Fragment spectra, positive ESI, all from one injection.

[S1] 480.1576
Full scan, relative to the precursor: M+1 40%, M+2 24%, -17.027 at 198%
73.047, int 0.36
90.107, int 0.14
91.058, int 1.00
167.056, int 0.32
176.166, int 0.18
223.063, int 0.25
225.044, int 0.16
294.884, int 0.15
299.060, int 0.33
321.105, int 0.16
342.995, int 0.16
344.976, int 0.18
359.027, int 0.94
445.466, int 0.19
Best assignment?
Reads as siloxane background ion. Elutes at 199 s.

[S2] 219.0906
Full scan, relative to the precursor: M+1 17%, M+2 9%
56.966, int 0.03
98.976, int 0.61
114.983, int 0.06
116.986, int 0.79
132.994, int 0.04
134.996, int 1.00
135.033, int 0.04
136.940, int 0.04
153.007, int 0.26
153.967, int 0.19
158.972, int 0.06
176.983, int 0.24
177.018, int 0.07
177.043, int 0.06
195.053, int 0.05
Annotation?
Probably not a sample metabolite as such: calcium adduct ion, CaC8H19O4+. Elutes at 199 s.

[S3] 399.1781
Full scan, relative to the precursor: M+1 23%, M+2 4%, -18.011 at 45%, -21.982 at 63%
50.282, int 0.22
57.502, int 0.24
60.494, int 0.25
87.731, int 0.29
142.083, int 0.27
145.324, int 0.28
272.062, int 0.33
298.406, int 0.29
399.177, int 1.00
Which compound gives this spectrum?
Best ion formula, uncertain: C21H28NaO6+. Another ion of the same compound would help confirm this. Some main peaks are unassigned, so the spectrum may be mixed. Elutes at 199 s.

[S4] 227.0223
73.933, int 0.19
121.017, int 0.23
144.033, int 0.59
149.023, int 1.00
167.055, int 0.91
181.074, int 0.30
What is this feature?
Reads as siloxane background ion. The spectrum may be mixed. Elutes at 200 s.

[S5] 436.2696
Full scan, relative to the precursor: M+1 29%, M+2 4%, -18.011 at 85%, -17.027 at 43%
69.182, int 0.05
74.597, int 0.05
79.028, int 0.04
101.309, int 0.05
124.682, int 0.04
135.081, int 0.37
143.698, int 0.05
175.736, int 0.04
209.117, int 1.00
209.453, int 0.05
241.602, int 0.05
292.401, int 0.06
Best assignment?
Best ion formula, uncertain: C24H38NO6+. Elutes at 201 s.
Peak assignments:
- 135.081: C9H11O+
- 209.117: C12H17O3+

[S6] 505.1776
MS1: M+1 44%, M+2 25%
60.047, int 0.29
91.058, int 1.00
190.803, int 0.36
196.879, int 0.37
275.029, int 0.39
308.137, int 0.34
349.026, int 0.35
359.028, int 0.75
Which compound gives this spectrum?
Reads as siloxane background ion. This scan alone may not settle the call. Elutes at 202 s.

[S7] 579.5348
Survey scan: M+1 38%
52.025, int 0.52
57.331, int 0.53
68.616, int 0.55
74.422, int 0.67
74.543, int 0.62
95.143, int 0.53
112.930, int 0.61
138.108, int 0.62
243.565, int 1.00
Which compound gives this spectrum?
Best ion formula, uncertain: C37H71O4+. This scan alone may not settle the call. Some main peaks are unassigned, so the spectrum may be mixed. Elutes at 202 s.

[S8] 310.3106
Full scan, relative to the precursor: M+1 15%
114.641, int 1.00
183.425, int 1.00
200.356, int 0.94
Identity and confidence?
Best ion formula, uncertain: C20H40NO+. This scan alone may not settle the call. Some main peaks are unassigned, so the spectrum may be mixed. Elutes at 202 s.

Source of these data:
Sample origin: Homo sapiens
MS platform: Thermo Scientific Q Exactive Orbitrap
This injection: clinical group: secondary progressive multiple sclerosis; time: run-in end (before transplantation); method: lipidomics positive mode; treatment: intracerebroventricular transplantation of allogeneic neural stem cells; material: cerebrospinal fluid; time group: REND
Data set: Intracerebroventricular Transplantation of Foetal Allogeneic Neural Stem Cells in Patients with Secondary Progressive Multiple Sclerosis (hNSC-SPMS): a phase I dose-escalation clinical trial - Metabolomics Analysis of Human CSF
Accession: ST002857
